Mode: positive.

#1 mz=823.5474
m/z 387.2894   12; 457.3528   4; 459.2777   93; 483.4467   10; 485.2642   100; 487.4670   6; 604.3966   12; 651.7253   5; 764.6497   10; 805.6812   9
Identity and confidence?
Best ion formula, uncertain: C46H80O10P+. Retention time: 2949 s.

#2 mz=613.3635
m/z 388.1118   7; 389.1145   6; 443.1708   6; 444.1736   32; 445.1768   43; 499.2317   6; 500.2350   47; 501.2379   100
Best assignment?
Formula candidates: C36H54O6P+ (score 0.12, explains 64%). Retention time: 3021 s.

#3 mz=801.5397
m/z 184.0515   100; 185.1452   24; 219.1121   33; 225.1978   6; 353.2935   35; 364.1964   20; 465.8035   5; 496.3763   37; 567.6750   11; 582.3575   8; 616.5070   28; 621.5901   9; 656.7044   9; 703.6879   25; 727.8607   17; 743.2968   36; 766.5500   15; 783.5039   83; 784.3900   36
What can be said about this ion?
Tentatively the lipid PS 36:4 (C42H74NO10P, [M+NH4]+). (p = 0.51). Retention time: 3029 s.
Peaks:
783.5039 = C42H74NO10P+•
621.5901 = C39H77N2O3+ loss of C3HO7P
616.5070 = C35H71NO5P+ loss of C7H7NO5
582.3575 = C31H53NO7P+
496.3763 = C25H55NO6P+
219.1121 = C12H15N2O2+

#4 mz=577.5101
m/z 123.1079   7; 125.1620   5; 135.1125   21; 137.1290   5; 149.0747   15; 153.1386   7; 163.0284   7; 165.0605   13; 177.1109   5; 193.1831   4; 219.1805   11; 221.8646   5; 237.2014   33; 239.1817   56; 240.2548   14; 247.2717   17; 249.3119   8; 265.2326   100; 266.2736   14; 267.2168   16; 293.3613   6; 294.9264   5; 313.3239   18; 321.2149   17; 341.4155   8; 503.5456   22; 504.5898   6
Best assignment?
Low-mass fragments fit 153.1386 C9H17N2+, 135.1125 C5H15N2O2+. Retention time: 3056 s.

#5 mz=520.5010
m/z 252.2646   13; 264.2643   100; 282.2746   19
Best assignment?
Best ion formula, uncertain: C34H64NO2+. The selected precursor is its M+2 isotope peak. Retention time: 3054 s.

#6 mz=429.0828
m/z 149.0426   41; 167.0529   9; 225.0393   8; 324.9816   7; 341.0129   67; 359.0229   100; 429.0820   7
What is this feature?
Likely magnesium adduct ion: MgC18H19N3O6S+. (p = 0.51). Retention time: 3034 s.

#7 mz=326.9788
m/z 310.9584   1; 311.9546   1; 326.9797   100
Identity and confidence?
Likely inorganic or metal-containing ion. This scan alone may not settle the call. (p = 0.55). Retention time: 3041 s.

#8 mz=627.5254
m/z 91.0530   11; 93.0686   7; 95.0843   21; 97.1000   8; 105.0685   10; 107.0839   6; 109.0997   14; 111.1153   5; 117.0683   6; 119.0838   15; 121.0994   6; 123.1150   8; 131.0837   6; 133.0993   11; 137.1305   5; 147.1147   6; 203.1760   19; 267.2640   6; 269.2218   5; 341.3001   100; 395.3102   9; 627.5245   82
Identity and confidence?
Best ion formula, uncertain: C41H69O4+. The selected precursor is its M+2 isotope peak. Retention time: 3120 s.

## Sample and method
Sample origin: Homo sapiens
Instrument: LTQ Orbitrap Velos
Method: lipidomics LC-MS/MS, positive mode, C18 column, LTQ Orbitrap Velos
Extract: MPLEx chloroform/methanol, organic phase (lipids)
Material: cultured lung cells, lipid extract
Treatment: pandemic H1N1 influenza virus (Cal04)
Strain: Calu-3
Time: 48 h
Dataset: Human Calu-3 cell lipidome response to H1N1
